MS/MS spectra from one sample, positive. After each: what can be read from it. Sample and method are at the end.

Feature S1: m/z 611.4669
95.0845 11 C7H11+
107.0851 11 C8H11+
121.1014 14 C9H13+
133.1004 12 C10H13+
135.1152 14
145.1007 19 C11H13+
161.1325 18 C12H17+
163.1473 11 C12H19+
171.1171 10 C13H15+
187.1490 11 C14H19+
201.1638 12 C15H21+
213.1661 10
267.2080 10
268.2155 10
285.2224 17 C20H29O+
309.2428 100 C19H33O3+
310.2430 21
311.2617 11
550.2615 10
593.4557 19 C39H61O4+ (loss of H2O)
609.2668 15
611.4666 94 precursor
Annotation: Ion formula probably C39H63O5+. Observed at 560 s.

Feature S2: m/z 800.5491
105.0718 10
119.0868 22
129.0687 10 C10H9+
131.0841 10
143.0862 10 C11H11+
159.1172 30 C12H15+
161.1273 13
173.1323 21 C13H17+
185.1297 10
203.1422 11 C14H19O+
215.1426 23 C15H19O+
239.1765 16
257.1889 19 C18H25O+
313.2727 100 C19H37O3+
314.2767 22
331.2275 10 C21H31O3+
332.2313 11
497.3052 30
587.4648 23 C37H63O5+
677.4252 23
759.4753 12
800.5562 18 precursor
Annotation: Ion formula probably C43H78NO12+. Another ion of the same compound would help confirm this. Observed at 576 s.

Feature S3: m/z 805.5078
239.2373 5 C16H31O+
243.0843 6 C9H16NaO6+
313.2736 13 C19H37O3+
314.2785 6
315.1059 4
373.1134 6 C16H21O10+
497.3071 30 C25H46NaO8+
498.3117 8
569.3285 15
570.3318 4
651.4060 3
677.4213 25
678.4274 14 C36H63NaO10+•
717.4529 5
718.4594 4 C39H67NaO10+•
759.4649 27 C41H68NaO11+ (loss of C2H6O)
760.4662 12
761.4684 4
787.5089 7
788.5022 3 C43H73NaO11+•
803.4870 7
805.5063 100 precursor
Annotation: Ion C43H74NaO12+, likely [M+Na]+ of C43H74O12; structure open. Observed at 577 s.

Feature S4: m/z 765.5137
95.0856 8 C7H11+
117.0700 6 C9H9+
137.0939 6
149.1316 6 C11H17+
159.1158 8 C12H15+
187.1485 5 C14H19+
227.1811 7
237.1651 6 C18H21+
239.2335 6
255.1743 6 C18H23O+
273.1830 10 C18H25O2+
313.2739 100 C19H37O3+
314.2755 30
347.2220 10 C21H31O4+
475.3220 6
545.4208 28 C34H57O5+
546.4213 11
585.4492 24 C37H61O5+ (loss of C6H12O6)
586.4615 15 C37H62O5+•
603.4609 12 C37H63O6+ (loss of C6H10O5)
763.4929 6
765.5076 10 precursor
Annotation: Ion formula probably C43H73O11+. Observed at 578 s.

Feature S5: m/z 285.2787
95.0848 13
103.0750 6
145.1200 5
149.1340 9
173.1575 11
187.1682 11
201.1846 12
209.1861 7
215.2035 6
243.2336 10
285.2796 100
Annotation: Ion C18H37O2+, likely [M+H]+ of C18H36O2; structure open. Observed at 581 s.

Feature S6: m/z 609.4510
117.0720 7
119.0866 12 C9H11+
121.1018 8 C9H13+
133.1006 13 C10H13+
135.1142 8
147.1156 13 C11H15+
159.1145 8
161.1324 11 C12H17+
169.1002 9 C13H13+
173.1326 11 C13H17+
175.1468 7
185.1334 7 C14H17+
215.1768 10
231.1737 7 C16H23O+
257.1875 8
259.2062 11 C18H27O+
333.2405 35 C21H33O3+
335.2584 8 C21H35O3+
336.2655 8 C21H36O3+•
591.4414 12 C39H59O4+ (loss of H2O)
607.2903 10
609.4510 100 precursor
Annotation: Ion formula probably C39H61O5+. Observed at 592 s.

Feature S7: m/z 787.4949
119.0867 10
148.1210 7
159.1160 10 C12H15+
173.1263 8
185.1309 8
239.2379 7 C16H31O+
241.2004 8
244.0834 8
307.2302 17
313.1788 11
313.2741 22 C19H37O3+
314.1885 8 C20H26O3+•
314.2791 14
333.2428 15 C21H33O3+
334.2481 7
497.3070 59 C25H46NaO8+
498.3117 15
531.2568 15 C27H40NaO9+
533.2723 15
587.4687 7 C37H63O5+
609.4514 15
787.4982 100 precursor
Annotation: Ion formula probably C43H72NaO11+. Another ion of the same compound would help confirm this. Observed at 594 s.

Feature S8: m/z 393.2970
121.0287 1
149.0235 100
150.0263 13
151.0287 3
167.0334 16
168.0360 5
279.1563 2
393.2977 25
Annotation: Ion C22H42NaO4+, likely [M+Na]+ of C22H42O4; structure open. Observed at 599 s.

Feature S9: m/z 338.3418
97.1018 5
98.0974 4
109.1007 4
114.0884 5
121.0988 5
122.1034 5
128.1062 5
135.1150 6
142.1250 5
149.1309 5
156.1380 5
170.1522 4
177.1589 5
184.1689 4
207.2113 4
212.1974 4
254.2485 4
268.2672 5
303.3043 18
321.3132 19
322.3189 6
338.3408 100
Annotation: Likely the lipid FA 22:1 amide (C22H43NO, [M+H]+). Observed at 606 s.

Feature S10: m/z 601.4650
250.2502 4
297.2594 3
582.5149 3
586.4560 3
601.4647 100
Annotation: The ion is C32H66NaO8+. Another ion of the same compound would help confirm this. Observed at 610 s.

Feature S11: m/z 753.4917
105.0688 2 C8H9+
145.0990 2
147.1148 3
161.1319 4 C12H17+
175.1483 4 C13H19+
215.1795 2 C16H23+
241.1966 2 C18H25+
249.1682 2 C12H25O5+
259.2044 6 C18H27O+
313.2723 31 C19H37O3+
314.2764 7
315.2781 2
333.2395 5
571.4721 3 C37H63O4+ (loss of CH11O8P)
589.4819 13 C37H65O5+ (loss of CH9O7P)
590.4880 7 C37H66O5+•
679.4940 2 C36H72O9P+ (loss of C2H2O3)
709.5004 3 C37H74O10P+ (loss of CO2)
710.5078 2
733.5250 3
751.5417 4
753.4915 100 precursor
Annotation: Ion formula probably C38H74O12P+. A better scan would help confirm this. Observed at 619 s.

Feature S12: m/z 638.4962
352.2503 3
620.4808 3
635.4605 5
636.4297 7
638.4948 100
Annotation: The ion is C35H69NNaO7+. Another ion of the same compound would help confirm this. Observed at 621 s.

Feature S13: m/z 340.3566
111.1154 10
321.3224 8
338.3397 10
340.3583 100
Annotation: Ion formula probably C22H46NO+. A better scan would help confirm this. Observed at 628 s.

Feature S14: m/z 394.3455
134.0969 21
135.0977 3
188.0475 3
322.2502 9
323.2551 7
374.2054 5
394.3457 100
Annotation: The ion is C28H44N+. A better scan would help confirm this. Observed at 660 s.

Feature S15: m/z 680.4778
142.9384 4
383.1376 12
384.1403 8
439.2022 37 C26H32O4P+
440.2126 13 C26H33O4P+•
495.2675 90 C30H40O4P+ (loss of C12H27N)
496.2669 43
497.2740 8
551.3260 34 C34H48O4P+ (loss of C8H19N)
552.3324 16 C34H49O4P+•
607.3901 11 C38H56O4P+ (loss of C4H11N)
663.4534 100 C42H64O4P+ (loss of NH3)
664.4555 54
665.4603 12
666.4705 5
677.4933 5
Annotation: Likely Tris(2,4-di-tert-butylphenyl)phosphate, CC(C)(C)c1ccc(OP(=O)(Oc2ccc(C(C)(C)C)cc2C(C)(C)C)Oc2ccc(C(C)(C)C)cc2C(C)(C)C)c(C(C)(C)C)c1 (C42H63O4P, [M+NH4]+). Likely class: Organic phosphoric acids and derivatives. Observed at 681 s.
Possible structures for C42H63O4P [M+NH4]+ (probability): Tris(2,4-di-tert-butylphenyl)phosphate, CC(C)(C)c1ccc(OP(=O)(Oc2ccc(C(C)(C)C)cc2C(C)(C)C)Oc2ccc(C(C)(C)C)cc2C(C)(C)C)c(C(C)(C)C)c1: 0.78 | other: 0.22

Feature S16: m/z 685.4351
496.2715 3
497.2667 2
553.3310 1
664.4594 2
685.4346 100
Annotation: Ion formula probably C42H63NaO4P+. Another ion of the same compound would help confirm this. Observed at 682 s.

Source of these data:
Source: Cyanobacteria
Instrument: maXis
Study: Cyanobacteria Plate 32 33 34
